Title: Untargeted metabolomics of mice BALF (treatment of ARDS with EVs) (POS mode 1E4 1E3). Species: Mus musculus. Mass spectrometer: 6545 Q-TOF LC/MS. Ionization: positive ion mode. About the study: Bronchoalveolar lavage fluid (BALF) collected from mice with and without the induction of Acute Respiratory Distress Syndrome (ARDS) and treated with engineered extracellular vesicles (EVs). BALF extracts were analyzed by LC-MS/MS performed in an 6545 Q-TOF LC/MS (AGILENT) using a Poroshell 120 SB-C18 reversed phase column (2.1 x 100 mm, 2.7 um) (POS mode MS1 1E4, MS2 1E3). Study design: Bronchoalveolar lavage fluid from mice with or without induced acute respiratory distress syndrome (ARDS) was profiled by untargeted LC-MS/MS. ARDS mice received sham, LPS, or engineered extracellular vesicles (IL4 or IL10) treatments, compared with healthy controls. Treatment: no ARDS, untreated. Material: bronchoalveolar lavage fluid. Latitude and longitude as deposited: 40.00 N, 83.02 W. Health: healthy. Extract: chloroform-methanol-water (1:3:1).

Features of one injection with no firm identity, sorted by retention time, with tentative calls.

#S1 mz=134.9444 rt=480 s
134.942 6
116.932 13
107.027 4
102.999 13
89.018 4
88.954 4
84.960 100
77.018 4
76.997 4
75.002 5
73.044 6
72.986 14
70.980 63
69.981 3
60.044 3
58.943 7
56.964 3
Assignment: Reads as inorganic or metal-containing ion. Confidence 0.80.

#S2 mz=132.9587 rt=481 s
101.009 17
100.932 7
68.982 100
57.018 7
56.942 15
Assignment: Reads as inorganic or metal-containing ion. Confidence 0.80.

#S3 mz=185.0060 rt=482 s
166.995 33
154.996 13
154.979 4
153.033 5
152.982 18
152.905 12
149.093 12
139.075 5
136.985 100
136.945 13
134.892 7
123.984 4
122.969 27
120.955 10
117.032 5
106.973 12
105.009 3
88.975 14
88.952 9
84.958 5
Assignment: Reads as inorganic or metal-containing ion. Confidence 0.80.

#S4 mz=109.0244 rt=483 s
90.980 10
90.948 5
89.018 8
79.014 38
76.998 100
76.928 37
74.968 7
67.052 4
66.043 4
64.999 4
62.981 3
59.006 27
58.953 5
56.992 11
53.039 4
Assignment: Precursor loses CH2O to 79.014, CH4O to 76.998.

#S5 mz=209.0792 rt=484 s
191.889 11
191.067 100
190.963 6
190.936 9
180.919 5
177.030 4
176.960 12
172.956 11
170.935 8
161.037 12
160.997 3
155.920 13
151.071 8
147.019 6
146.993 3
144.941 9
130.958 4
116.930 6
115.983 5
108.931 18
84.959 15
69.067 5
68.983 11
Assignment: Tentative composition C9H14NaO4+. Some main peaks are unassigned, so the spectrum may be mixed.

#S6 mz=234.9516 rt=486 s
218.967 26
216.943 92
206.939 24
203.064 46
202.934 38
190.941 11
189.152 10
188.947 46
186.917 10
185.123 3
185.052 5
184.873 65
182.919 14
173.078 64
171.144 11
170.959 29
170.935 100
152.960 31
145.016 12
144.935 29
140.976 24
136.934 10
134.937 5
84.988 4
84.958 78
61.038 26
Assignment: Reads as inorganic or metal-containing ion. Confidence 0.65.

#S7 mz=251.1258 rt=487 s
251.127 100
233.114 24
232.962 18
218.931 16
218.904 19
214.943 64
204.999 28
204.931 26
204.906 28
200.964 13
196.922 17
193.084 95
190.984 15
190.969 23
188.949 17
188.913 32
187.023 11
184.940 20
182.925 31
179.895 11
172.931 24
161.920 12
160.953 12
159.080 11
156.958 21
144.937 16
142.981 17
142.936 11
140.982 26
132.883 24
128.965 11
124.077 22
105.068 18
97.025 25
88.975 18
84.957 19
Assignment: Tentative composition C12H20NaO4+. This scan alone may not settle the call. Some main peaks are unassigned, so the spectrum may be mixed.

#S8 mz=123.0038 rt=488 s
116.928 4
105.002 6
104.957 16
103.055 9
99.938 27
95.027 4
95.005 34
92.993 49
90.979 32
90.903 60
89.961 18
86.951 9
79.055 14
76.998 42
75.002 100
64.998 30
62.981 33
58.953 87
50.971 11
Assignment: Precursor loses CH2O to 92.993, CH2O2 to 76.998, C2H4O2 to 62.981.

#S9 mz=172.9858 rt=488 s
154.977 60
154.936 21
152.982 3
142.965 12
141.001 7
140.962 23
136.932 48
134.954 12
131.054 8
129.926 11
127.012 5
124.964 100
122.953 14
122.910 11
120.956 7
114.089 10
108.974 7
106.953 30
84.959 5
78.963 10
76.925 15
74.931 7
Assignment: Reads as inorganic or metal-containing ion. Confidence 0.80.

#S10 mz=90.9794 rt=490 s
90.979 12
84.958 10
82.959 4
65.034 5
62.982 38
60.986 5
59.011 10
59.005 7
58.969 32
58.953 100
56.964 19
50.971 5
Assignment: Reads as inorganic or metal-containing ion. Confidence 0.80.

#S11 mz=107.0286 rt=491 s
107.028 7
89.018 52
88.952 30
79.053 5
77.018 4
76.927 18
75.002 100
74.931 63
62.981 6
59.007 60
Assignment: Precursor loses H2O to 89.018, CH4O to 75.002.

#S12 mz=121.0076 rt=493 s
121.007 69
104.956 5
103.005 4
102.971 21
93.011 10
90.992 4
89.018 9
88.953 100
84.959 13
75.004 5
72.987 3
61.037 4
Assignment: Reads as inorganic or metal-containing ion. Confidence 0.80.

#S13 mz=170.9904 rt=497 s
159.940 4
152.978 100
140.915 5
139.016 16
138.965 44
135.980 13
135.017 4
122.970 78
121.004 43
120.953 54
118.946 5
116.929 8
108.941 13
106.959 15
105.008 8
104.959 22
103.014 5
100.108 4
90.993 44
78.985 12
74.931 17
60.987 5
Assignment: Reads as inorganic or metal-containing ion. Confidence 0.80.

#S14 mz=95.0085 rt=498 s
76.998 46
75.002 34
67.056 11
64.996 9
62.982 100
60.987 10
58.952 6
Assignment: Precursor loses H2O to 76.998, HF to 75.002, CH4O to 62.982.

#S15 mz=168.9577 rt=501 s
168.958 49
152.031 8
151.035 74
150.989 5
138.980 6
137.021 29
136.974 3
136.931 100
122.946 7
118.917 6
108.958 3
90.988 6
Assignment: Reads as inorganic or metal-containing ion. This scan alone may not settle the call. Confidence 0.78.

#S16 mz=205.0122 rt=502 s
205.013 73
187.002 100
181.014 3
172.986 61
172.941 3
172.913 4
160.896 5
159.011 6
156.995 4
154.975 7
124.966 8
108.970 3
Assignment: Precursor loses H2O to 187.002, CH4O to 172.986.
